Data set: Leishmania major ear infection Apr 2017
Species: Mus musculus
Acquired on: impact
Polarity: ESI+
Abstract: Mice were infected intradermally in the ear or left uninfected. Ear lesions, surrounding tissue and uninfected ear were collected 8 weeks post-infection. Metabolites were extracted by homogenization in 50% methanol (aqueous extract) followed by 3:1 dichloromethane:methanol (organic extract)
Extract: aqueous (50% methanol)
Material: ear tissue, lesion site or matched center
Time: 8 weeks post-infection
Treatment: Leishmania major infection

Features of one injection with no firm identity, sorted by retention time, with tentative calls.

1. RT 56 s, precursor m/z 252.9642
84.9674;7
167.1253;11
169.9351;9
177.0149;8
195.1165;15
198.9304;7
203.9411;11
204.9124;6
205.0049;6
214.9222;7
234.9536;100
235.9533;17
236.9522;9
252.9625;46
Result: Likely inorganic or metal-containing ion. A better scan would help confirm this.

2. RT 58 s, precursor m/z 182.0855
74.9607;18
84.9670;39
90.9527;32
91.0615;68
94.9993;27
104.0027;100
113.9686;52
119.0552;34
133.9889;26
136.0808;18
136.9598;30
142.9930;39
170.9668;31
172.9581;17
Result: Precursor loses CH2O2 to 136.0808.

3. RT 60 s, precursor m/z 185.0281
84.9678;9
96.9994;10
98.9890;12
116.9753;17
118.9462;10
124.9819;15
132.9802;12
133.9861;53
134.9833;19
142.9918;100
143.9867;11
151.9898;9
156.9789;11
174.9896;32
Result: Likely inorganic or metal-containing ion.

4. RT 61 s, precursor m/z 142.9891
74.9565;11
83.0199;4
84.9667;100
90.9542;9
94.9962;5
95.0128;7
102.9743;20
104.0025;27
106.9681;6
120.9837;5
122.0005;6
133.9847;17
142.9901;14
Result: Likely inorganic or metal-containing ion.

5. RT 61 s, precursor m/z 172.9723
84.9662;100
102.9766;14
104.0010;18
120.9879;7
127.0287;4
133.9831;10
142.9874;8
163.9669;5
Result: Likely inorganic or metal-containing ion.

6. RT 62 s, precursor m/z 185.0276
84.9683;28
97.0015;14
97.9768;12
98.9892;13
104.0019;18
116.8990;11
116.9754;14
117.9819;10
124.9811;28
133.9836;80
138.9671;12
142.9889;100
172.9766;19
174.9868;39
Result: Likely inorganic or metal-containing ion.

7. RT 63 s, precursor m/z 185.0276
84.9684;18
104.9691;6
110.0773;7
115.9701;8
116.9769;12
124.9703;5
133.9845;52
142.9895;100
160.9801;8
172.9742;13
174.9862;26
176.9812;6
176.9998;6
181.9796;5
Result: Likely inorganic or metal-containing ion.

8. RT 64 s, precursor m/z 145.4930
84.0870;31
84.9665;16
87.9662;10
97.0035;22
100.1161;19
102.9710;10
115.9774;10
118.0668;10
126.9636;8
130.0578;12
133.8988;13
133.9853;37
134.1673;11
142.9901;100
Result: No confident match or formula.

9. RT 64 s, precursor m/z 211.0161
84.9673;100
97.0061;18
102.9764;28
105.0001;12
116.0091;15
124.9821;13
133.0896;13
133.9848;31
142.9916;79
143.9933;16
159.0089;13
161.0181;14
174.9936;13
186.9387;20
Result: Likely inorganic or metal-containing ion. A better scan would help confirm this.

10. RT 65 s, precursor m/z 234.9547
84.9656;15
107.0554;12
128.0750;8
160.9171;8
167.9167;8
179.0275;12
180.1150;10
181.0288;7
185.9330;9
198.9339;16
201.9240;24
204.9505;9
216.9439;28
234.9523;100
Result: Precursor loses H2O to 216.9439, 2 H2O to 198.9339.

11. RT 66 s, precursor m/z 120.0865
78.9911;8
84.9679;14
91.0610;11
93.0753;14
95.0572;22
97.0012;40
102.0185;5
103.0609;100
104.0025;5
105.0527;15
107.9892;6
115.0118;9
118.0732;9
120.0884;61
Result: Precursor loses NH3 to 103.0609, HCN to 93.0753.

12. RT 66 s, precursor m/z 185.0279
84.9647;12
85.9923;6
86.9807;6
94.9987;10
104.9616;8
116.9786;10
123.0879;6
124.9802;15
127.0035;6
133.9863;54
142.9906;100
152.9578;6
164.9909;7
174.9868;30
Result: Likely inorganic or metal-containing ion.

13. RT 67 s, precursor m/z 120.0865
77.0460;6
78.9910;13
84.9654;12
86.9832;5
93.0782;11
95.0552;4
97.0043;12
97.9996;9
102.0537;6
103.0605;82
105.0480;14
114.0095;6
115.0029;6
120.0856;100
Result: Precursor loses NH3 to 103.0605.

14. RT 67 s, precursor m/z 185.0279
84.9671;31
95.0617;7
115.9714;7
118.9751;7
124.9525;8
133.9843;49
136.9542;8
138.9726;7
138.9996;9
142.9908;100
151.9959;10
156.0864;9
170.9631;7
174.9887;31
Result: Likely inorganic or metal-containing ion.

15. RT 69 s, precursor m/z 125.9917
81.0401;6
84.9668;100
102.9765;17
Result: Likely inorganic or metal-containing ion.

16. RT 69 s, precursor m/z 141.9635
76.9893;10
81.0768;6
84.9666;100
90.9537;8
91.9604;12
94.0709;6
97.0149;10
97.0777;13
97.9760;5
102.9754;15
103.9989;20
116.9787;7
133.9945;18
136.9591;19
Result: Likely inorganic or metal-containing ion. A better scan would help confirm this.

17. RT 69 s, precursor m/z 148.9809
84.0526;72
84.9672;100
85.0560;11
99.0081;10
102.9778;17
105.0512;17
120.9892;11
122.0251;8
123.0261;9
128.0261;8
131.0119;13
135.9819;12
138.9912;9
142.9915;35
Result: Likely inorganic or metal-containing ion. A better scan would help confirm this.

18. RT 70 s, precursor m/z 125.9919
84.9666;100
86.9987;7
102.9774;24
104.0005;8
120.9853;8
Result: Likely inorganic or metal-containing ion.

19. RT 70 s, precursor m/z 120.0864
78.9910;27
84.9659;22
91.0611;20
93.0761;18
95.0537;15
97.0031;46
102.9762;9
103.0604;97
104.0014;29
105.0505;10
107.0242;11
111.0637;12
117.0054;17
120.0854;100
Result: Precursor loses NH3 to 103.0604, HCN to 93.0761.

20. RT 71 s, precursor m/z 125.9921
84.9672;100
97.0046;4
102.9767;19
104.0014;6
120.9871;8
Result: Likely inorganic or metal-containing ion.

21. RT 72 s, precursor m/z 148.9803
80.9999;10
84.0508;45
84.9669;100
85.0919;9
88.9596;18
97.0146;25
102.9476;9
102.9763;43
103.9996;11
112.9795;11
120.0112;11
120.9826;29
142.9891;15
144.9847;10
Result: Likely inorganic or metal-containing ion. A better scan would help confirm this.

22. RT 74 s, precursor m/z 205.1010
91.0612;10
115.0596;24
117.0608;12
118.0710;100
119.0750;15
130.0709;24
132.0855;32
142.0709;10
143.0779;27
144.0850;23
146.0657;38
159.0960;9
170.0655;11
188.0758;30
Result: Precursor loses NH3 to 188.0758, H2O + NH3 to 170.0655, C2H5NO2 to 130.0709.

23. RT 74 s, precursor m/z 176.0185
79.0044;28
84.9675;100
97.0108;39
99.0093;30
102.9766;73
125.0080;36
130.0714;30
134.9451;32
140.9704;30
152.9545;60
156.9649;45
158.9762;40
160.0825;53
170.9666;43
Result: No annotation.

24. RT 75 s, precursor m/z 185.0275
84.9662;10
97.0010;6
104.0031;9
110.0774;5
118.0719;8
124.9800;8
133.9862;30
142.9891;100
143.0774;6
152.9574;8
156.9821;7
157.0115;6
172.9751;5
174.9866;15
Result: Likely inorganic or metal-containing ion.

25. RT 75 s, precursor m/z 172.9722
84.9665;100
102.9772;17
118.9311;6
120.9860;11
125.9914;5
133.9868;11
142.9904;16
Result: Likely inorganic or metal-containing ion.

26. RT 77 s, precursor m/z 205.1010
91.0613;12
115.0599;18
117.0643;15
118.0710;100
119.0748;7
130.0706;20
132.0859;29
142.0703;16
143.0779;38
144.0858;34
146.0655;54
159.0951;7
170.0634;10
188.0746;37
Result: Precursor loses NH3 to 188.0746, C2H5NO2 to 130.0706.

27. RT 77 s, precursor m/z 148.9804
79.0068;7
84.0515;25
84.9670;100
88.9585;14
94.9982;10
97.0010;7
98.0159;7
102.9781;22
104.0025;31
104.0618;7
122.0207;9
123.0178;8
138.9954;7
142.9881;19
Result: Likely inorganic or metal-containing ion. A better scan would help confirm this.

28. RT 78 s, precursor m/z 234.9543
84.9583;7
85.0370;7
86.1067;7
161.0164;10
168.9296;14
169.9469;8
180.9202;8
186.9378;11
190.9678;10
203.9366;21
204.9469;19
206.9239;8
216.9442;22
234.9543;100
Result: Precursor loses H2O to 216.9442, C2H4 to 206.9239.

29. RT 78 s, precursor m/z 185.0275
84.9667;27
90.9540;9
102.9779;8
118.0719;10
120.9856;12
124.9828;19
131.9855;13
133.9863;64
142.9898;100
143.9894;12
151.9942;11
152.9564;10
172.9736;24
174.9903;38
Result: Likely inorganic or metal-containing ion. A better scan would help confirm this.
